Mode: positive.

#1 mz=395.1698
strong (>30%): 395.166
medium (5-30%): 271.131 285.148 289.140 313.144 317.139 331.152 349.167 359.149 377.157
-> Losses from the precursor: CH2O2 + H2O to 331.152. tR 289 s.

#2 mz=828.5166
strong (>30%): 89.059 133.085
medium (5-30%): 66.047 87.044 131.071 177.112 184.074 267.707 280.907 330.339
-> Ion formula probably C36H78NO19+. This ion alone may not settle the call. Estimated probability 0.59. tR 287 s.
Assigned peaks: 87.044: C4H7O2+; 89.059: C4H9O2+; 133.085: C6H13O3+; 177.112: C8H17O4+; 184.074: C12H10NO+

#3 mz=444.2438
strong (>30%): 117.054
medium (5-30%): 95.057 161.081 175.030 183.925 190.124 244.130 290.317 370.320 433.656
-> C18H38NO11+; most likely C18H34O11 as [M+NH4]+. No structure assigned. Likely class: Carboxylic acids and derivatives. A better scan would help confirm this. Estimated probability 0.72. tR 285 s.
Assigned peaks: 117.054: C5H9O3+; 161.081: C7H13O4+
Candidates for C18H34O11 [M+NH4]+, with the chance of each: 28% COC(=O)COCCOCCOCCOCCOCCOCCOCC(=O)OC; 13% O=C(O)CCOCCOCCOCCOCCOCCOCCOCCC(=O)O; 59% other

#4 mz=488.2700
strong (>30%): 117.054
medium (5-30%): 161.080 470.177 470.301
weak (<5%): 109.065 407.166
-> [M+NH4]+ of C20H38O12; a weak lead is O=C(O)CCOCCOCCOCCOCCOCCOCCOCCOCCC(=O)O or something close to it. Estimated probability 0.50. tR 297 s.
Assigned peaks: 109.065: C7H9O+; 117.054: C5H9O3+; 161.080: C7H13O4+
Candidates for C20H38O12 [M+NH4]+, with the chance of each: 13% O=C(O)CCOCCOCCOCCOCCOCCOCCOCCOCCC(=O)O; 12% COC(=O)COCCOCCOCCOCCOCCOCCOCCOCC(=O)OC; 75% other

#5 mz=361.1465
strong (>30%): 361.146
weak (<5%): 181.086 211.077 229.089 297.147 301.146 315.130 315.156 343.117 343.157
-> Reads as metal adduct ion. Estimated probability 0.51. tR 258 s.

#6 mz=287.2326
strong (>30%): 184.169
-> Ion formula probably C15H31N2O3+. Likely class: Carboxylic acids and derivatives. Estimated probability 0.67. tR 288 s.
Assigned peaks: 184.169: C11H22NO+ loss of C4H9NO2
Candidates for C15H30N2O3 [M+H]+, with the chance of each: 49% carboxymethyl-dimethyl-[3-(octanoylamino)propyl]azanium, CCCCCCCC(=O)NCCC[N+](C)(C)CC(=O)[O-]; 51% other

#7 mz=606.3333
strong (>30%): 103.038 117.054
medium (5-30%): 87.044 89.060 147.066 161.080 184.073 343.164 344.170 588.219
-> [M+NH4]+ of C25H48O15; best candidate, uncertain: COC(=O)COCCOCCOCCOCCOCCOCCOCCOCCOCCOCCOCC(=O)O. Likely class: Carboxylic acids and derivatives. Estimated probability 0.69. tR 284 s.
Assigned peaks: 87.044: C4H7O2+; 89.060: C4H9O2+; 103.038: C4H7O3+; 117.054: C5H9O3+; 147.066: C6H11O4+; 161.080: C7H13O4+; 184.073: C9H12O4+•
Candidates for C25H48O15 [M+NH4]+, with the chance of each: 69% COC(=O)COCCOCCOCCOCCOCCOCCOCCOCCOCCOCCOCC(=O)O; 31% other

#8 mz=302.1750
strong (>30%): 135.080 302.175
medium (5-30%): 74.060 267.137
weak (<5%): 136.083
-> [M+H]+ of C18H23NO3; best candidate, uncertain: 4-[2-[4-(3-amino-2-hydroxypropoxy)phenyl]propan-2-yl]phenol, CC(C)(c1ccc(O)cc1)c1ccc(OCC(O)CN)cc1. Likely class: Benzene and substituted derivatives. Estimated probability 0.60. tR 298 s.
Assigned peaks: 74.060: C3H8NO+; 135.080: C9H11O+ loss of C9H13NO2; 267.137: C18H19O2+ loss of H2O + NH3; 302.175: C18H24NO3+ (precursor)
Candidates, with the chance of each: 60% 4-[2-[4-(3-amino-2-hydroxypropoxy)phenyl]propan-2-yl]phenol, CC(C)(c1ccc(O)cc1)c1ccc(OCC(O)CN)cc1 as [M+H]+; 3% 4-[2-[4-(oxiran-2-ylmethoxy)phenyl]propan-2-yl]phenol, CC(C)(c1ccc(O)cc1)c1ccc(OCC2CO2)cc1 as [M+NH4]+; 37% other

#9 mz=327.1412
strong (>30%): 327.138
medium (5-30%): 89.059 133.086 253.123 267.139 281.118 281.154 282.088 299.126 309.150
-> Low-mass fragments fit 133.086 C6H13O3+, 89.059 C4H9O2+. Possible markers: 133.086 (polyethylene glycol unit), 89.059 (polyethylene glycol unit). tR 256 s.

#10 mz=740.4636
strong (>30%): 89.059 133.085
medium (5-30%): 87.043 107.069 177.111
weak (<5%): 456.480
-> Likely HO-PEG16-OH, OCCOCCOCCOCCOCCOCCOCCOCCOCCOCCOCCOCCOCCOCCOCCOCCO (C32H66O17, [M+NH4]+). Likely class: Organooxygen compounds. Estimated probability 0.82. tR 272 s.
Assigned peaks: 87.043: C4H7O2+; 89.059: C4H9O2+ (piece *CCOCCO); 107.069: C4H11O3+ (piece *OCCOCCO); 133.085: C6H13O3+ (piece *CCOCCOCCO); 177.111: C8H17O4+ (piece *CCOCCOCCOCCO)
Candidates for C32H66O17 [M+NH4]+, with the chance of each: 82% HO-PEG16-OH, OCCOCCOCCOCCOCCOCCOCCOCCOCCOCCOCCOCCOCCOCCOCCOCCO; 18% other

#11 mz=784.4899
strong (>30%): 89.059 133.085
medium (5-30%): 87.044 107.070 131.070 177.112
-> Likely HO-PEG17-OH, OCCOCCOCCOCCOCCOCCOCCOCCOCCOCCOCCOCCOCCOCCOCCOCCOCCO (C34H70O18, [M+NH4]+). Estimated probability 0.87. tR 280 s.
Assigned peaks: 87.044: C4H7O2+; 89.059: C4H9O2+ (piece *CCOCCO); 107.070: C4H11O3+ (piece *OCCOCCO); 131.070: C6H11O3+; 133.085: C6H13O3+ (piece *CCOCCOCCO); 177.112: C8H17O4+ (piece *CCOCCOCCOCCO)
Candidates for C34H70O18 [M+NH4]+, with the chance of each: 87% HO-PEG17-OH, OCCOCCOCCOCCOCCOCCOCCOCCOCCOCCOCCOCCOCCOCCOCCOCCOCCO; 13% other

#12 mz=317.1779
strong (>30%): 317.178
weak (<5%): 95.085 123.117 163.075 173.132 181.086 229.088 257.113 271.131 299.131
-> Low-mass fragments fit 173.132 C13H17+, 123.117 C9H15+, 95.085 C7H11+. tR 251 s.

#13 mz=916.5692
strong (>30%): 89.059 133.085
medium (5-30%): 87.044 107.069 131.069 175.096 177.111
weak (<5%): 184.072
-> Likely OCCOCCOCCOCCOCCOCCOCCOCCOCCOCCOCCOCCOCCOCCOCCOCCOCCOCCOCCOCCO (C40H82O21, [M+NH4]+). Likely class: Organooxygen compounds. Estimated probability 0.76. tR 297 s.
Assigned peaks: 87.044: C4H7O2+; 89.059: C4H9O2+ (piece *CCOCCO); 107.069: C4H11O3+ (piece *OCCOCCO); 131.069: C6H11O3+; 133.085: C6H13O3+ (piece *CCOCCOCCO); 175.096: C8H15O4+; 177.111: C8H17O4+ (piece *CCOCCOCCOCCO)
Candidates for C40H82O21 [M+NH4]+, with the chance of each: 76% OCCOCCOCCOCCOCCOCCOCCOCCOCCOCCOCCOCCOCCOCCOCCOCCOCCOCCOCCOCCO; 24% other

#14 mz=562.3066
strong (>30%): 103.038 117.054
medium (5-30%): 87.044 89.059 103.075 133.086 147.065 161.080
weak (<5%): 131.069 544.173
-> [M+NH4]+ of C23H44O14; best candidate, uncertain: COC(=O)COCCOCCOCCOCCOCCOCCOCCOCCOCCOCC(=O)O. Estimated probability 0.62. tR 275 s.
Assigned peaks: 87.044: C4H7O2+; 89.059: C4H9O2+; 103.038: C4H7O3+; 103.075: C5H11O2+; 117.054: C5H9O3+; 131.069: C6H11O3+; 133.086: C6H13O3+; 147.065: C6H11O4+; 161.080: C7H13O4+
Candidates for C23H44O14 [M+NH4]+, with the chance of each: 62% COC(=O)COCCOCCOCCOCCOCCOCCOCCOCCOCCOCC(=O)O; 38% other

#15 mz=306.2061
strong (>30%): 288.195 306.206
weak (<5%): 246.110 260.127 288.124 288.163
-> C18H28NO3+; most likely C18H27NO3 as [M+H]+. No structure assigned. Estimated probability 0.89. tR 289 s.
Assigned peaks: 288.195: C18H26NO2+ loss of H2O; 306.206: C18H28NO3+ (precursor)
Candidates for C18H27NO3 [M+H]+, with the chance of each: 10% Preubetain E, CN1C(CCCCCC(=O)O)CC(O)C1Cc1ccccc1; 3% CCCCCC(O)C=CCNC(Cc1ccccc1)C(=O)O; 3% CC(CCC(=O)O)C1CCC2C3CCC(=O)NC3=CCC12C; 84% other

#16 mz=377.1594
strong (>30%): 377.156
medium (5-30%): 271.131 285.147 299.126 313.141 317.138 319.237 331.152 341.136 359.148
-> C20H25O7+; most likely C20H24O7 as [M+H]+. No structure assigned. Estimated probability 0.75. tR 294 s.
Assigned peaks: 271.131: C17H19O3+ loss of C3H6O4; 285.147: C18H21O3+ loss of C2H4O4; 299.126: C18H19O4+ loss of C2H6O3; 313.141: C19H21O4+ loss of CH2O2 + H2O; 317.138: C18H21O5+ loss of C2H4O2; 331.152: C19H23O5+ loss of CH2O2; 359.148: C20H23O6+ loss of H2O; 377.156: C20H25O7+ (precursor)

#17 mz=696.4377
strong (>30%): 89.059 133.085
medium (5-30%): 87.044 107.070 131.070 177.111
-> Likely HO-PEG15-OH, OCCOCCOCCOCCOCCOCCOCCOCCOCCOCCOCCOCCOCCOCCOCCO (C30H62O16, [M+NH4]+). Likely class: Organooxygen compounds. Estimated probability 0.89. tR 266 s.
Assigned peaks: 87.044: C4H7O2+; 89.059: C4H9O2+ (piece *CCOCCO); 107.070: C4H11O3+ (piece *OCCOCCO); 131.070: C6H11O3+; 133.085: C6H13O3+ (piece *CCOCCOCCO); 177.111: C8H17O4+ (piece *CCOCCOCCOCCO)
Candidates for C30H62O16 [M+NH4]+, with the chance of each: 89% HO-PEG15-OH, OCCOCCOCCOCCOCCOCCOCCOCCOCCOCCOCCOCCOCCOCCOCCO; 11% other

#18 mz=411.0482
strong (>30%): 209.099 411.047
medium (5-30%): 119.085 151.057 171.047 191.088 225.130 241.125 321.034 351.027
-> Losses from the precursor: C2H4O2 to 351.027. Low-mass fragments fit 119.085 C9H11+. Tentative formulas, best first: C16H20BrN4O2S+, score 0.42; C19H20ClO4S2+, score 0.09. tR 279 s.

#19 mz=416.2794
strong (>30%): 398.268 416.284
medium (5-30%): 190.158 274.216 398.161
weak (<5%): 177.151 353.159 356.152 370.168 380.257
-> Losses from the precursor: H2O to 398.268. Tentative formulas, best first: C25H38NO4+, score 0.91. If right, neutral C25H37NO4, [M+H]+. Under C25H38NO4+: fragment formulas: 398.268 C25H36NO3+, 380.257 C25H34NO2+, 274.216 C18H28NO+, 190.158 C13H20N+. tR 282 s.

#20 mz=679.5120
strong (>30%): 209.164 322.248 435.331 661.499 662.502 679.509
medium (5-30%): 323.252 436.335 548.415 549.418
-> Ion formula probably C36H67N6O6+. A better scan would help confirm this. Estimated probability 0.79. tR 278 s.
Assigned peaks: 209.164: C12H21N2O+; 322.248: C18H32N3O2+; 435.331: C24H43N4O3+; 548.415: C30H54N5O4+ loss of C6H13NO2; 661.499: C36H65N6O5+ loss of H2O; 679.509: C36H67N6O6+ (precursor)

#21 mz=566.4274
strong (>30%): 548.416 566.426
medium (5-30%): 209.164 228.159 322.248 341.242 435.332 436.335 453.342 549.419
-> C30H56N5O5+; most likely C30H55N5O5 as [M+H]+. No structure assigned. Estimated probability 0.85. tR 260 s.
Assigned peaks: 209.164: C12H21N2O+; 228.159: C12H22NO3+; 322.248: C18H32N3O2+; 341.242: C18H33N2O4+; 435.332: C24H43N4O3+ loss of C6H13NO2; 453.342: C24H45N4O4+ loss of C6H11NO; 548.416: C30H54N5O4+ loss of H2O; 566.426: C30H56N5O5+ (precursor)
Candidates for C30H55N5O5 [M+H]+, with the chance of each: 45% O=C1CCCCCNC(=O)CCCCCNC(=O)CCCCCNC(=O)CCCCCNC(=O)CCCCCN1; 55% other

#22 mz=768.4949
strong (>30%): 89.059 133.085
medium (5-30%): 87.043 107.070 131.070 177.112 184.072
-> C34H74NO17+; most likely C34H70O17 as [M+NH4]+. No structure assigned. Estimated probability 0.89. tR 273 s.
Assigned peaks: 87.043: C4H7O2+; 89.059: C4H9O2+; 107.070: C4H11O3+; 131.070: C6H11O3+; 133.085: C6H13O3+; 177.112: C8H17O4+
Candidates for C34H70O17 [M+NH4]+, with the chance of each: 7% CCC(CO)(COCCOCCOCCOCCOCCOCCOCCO)COCCOCCOCCOCCOCCOCCOCCO (in silico); 4% CCC(COCCOCCOCCOCCO)(COCCOCCOCCOCCOCCO)COCCOCCOCCOCCOCCO (in silico); 89% other

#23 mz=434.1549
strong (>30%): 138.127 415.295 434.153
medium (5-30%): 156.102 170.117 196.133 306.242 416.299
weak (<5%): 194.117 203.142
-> Low-mass fragments fit 170.117 C9H16NO2+, 156.102 C8H14NO2+, 138.127 C9H16N+. tR 295 s.

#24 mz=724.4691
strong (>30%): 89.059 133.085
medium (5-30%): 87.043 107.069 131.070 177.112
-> Ion formula probably C32H70NO16+. Estimated probability 0.59. tR 266 s.
Assigned peaks: 87.043: C4H7O2+; 89.059: C4H9O2+; 107.069: C4H11O3+; 131.070: C6H11O3+; 133.085: C6H13O3+; 177.112: C8H17O4+
Candidates for C32H66O16 [M+NH4]+, with the chance of each: 11% OCCOCCOCCOCCOCCOCCOCCOCCCCOCCOCCOCCOCCOCCOCCOCCO (in silico); 4% CCOCCOCCOCCOCCOCCOCCOCCOCCOCCOCCOCCOCCOCCOCCOCCO; 85% other

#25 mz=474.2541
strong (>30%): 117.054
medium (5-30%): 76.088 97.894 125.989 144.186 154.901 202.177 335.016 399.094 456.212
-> Ion formula probably C19H40NO12+. A better scan would help confirm this. tR 252 s.

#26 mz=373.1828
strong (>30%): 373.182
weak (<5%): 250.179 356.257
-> Ion formula C16H30NaO8+; adduct and structure open. This ion alone may not settle the call. tR 292 s.

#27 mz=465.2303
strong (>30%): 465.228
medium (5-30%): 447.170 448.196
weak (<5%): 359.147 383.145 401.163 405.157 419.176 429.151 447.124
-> Ion formula C19H38NaO11+; adduct and structure open. This ion alone may not settle the call. tR 250 s.

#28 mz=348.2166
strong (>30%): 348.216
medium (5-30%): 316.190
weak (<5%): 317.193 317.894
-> Ion formula probably C20H30NO4+. Estimated probability 0.74. tR 254 s.
Assigned peaks: 316.190: C19H26NO3+ loss of CH4O; 348.216: C20H30NO4+ (precursor)

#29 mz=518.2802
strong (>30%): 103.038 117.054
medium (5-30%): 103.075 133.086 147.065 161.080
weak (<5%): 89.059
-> [M+NH4]+ of C21H40O13; best candidate, uncertain: COC(=O)COCCOCCOCCOCCOCCOCCOCCOCCOCC(=O)O. Likely class: Carboxylic acids and derivatives. Estimated probability 0.67. tR 264 s.
Assigned peaks: 89.059: C4H9O2+; 103.038: C4H7O3+; 103.075: C5H11O2+; 117.054: C5H9O3+; 133.086: C6H13O3+; 147.065: C6H11O4+; 161.080: C7H13O4+
Candidates for C21H40O13 [M+NH4]+, with the chance of each: 67% COC(=O)COCCOCCOCCOCCOCCOCCOCCOCCOCC(=O)O; 33% other

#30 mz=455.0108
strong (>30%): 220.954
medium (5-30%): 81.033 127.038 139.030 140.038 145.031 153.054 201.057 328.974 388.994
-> Low-mass fragments fit 153.054 C8H9O3+, 127.038 C6H7O3+, 81.033 C5H5O+. tR 274 s.

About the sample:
Source given for the study: environmental samples
Mass spectrometer: LTQ Orbitrap Elite
Material: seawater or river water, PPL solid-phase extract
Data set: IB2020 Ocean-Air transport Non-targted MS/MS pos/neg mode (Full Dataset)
